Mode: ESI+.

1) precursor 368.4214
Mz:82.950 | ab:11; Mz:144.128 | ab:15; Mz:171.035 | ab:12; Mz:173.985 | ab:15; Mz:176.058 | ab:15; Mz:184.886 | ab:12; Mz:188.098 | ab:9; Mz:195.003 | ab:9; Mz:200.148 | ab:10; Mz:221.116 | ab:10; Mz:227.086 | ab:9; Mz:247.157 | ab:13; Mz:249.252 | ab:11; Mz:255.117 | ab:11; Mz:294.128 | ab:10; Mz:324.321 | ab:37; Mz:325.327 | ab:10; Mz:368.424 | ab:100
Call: Ion formula probably C25H54N+. A better scan would help confirm this. Much of the strong signal is not assigned to this ion. Elutes at 11.6 min.

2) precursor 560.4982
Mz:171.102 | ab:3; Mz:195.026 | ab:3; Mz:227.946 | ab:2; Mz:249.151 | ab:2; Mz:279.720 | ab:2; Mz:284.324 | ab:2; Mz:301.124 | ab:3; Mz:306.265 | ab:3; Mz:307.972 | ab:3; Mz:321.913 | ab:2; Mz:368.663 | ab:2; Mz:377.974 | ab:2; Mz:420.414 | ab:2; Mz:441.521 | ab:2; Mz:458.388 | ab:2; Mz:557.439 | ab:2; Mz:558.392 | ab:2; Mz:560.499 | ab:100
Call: The ion is C34H67NNaO3+. This ion alone may not settle the call. Elutes at 12.7 min.

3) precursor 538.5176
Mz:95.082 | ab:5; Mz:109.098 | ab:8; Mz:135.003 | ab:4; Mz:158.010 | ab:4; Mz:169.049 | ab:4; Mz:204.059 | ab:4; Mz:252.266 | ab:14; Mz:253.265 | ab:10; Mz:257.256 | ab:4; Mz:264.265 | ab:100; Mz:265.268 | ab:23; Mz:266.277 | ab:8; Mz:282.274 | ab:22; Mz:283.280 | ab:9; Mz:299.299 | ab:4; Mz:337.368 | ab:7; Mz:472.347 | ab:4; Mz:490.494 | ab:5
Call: The ion is C34H68NO3+. Much of the strong signal is not assigned to this ion. Elutes at 12.6 min.

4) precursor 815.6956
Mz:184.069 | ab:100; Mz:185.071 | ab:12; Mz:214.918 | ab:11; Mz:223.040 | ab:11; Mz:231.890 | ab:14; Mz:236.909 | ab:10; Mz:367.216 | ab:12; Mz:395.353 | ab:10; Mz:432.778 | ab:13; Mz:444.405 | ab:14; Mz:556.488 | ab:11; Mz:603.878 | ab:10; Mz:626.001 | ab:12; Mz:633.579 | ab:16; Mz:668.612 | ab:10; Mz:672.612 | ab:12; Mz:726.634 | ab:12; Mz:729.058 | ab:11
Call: The ion is C47H96N2O6P+. A better scan would help confirm this. Elutes at 13.5 min.

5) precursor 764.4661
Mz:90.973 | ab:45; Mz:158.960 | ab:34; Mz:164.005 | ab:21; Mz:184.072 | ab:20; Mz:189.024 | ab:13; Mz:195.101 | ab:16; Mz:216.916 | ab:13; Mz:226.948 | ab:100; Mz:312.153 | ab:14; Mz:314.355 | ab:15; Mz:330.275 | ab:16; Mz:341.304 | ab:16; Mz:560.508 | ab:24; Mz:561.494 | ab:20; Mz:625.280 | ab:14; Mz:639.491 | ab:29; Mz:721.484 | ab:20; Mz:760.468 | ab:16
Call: Unknown. Elutes at 12.7 min.

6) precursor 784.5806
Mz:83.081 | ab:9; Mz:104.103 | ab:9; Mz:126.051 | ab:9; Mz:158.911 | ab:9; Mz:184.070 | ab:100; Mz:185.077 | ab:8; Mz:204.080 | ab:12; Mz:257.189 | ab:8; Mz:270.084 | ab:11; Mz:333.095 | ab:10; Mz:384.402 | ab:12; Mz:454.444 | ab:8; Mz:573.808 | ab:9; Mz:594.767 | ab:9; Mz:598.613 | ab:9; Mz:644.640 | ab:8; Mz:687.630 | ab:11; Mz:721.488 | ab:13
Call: Ion formula probably C44H83NO8P+. Elutes at 13.4 min.

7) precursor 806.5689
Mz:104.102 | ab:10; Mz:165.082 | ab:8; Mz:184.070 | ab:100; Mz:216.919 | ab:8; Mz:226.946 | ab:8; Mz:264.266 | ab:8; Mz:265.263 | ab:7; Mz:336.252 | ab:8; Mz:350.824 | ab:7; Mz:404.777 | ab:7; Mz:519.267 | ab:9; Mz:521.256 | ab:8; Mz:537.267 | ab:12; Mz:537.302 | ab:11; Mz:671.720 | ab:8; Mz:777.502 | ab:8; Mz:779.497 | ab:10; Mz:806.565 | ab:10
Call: Ion formula probably C44H82NNaO8P+. This ion alone may not settle the call. (p = 0.82). Elutes at 13.4 min.

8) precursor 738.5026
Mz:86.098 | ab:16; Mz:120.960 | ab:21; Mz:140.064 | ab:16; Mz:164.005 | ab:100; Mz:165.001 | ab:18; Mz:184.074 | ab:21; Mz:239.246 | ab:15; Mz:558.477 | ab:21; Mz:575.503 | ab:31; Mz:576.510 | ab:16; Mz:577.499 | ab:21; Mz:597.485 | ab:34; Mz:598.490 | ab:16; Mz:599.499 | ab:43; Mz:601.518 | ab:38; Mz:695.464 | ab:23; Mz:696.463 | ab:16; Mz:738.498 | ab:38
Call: Ion formula probably C39H74NNaO8P+. A better scan would help confirm this. (p = 0.81). Elutes at 13.2 min.
Peak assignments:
  86.098 C5H12N+
  599.499 C37H68NaO4+
  695.464 C37H69NaO8P+
  738.498 precursor

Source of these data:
Organism listed for the study: Homo sapiens
MS platform: maXis
Study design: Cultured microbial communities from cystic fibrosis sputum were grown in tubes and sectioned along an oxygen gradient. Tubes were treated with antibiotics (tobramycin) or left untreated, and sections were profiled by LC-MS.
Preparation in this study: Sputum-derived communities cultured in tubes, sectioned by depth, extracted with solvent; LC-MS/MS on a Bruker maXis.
Treatment: untreated
Material: sputum culture section
Dataset: 3D WinCF Tubes
MassIVE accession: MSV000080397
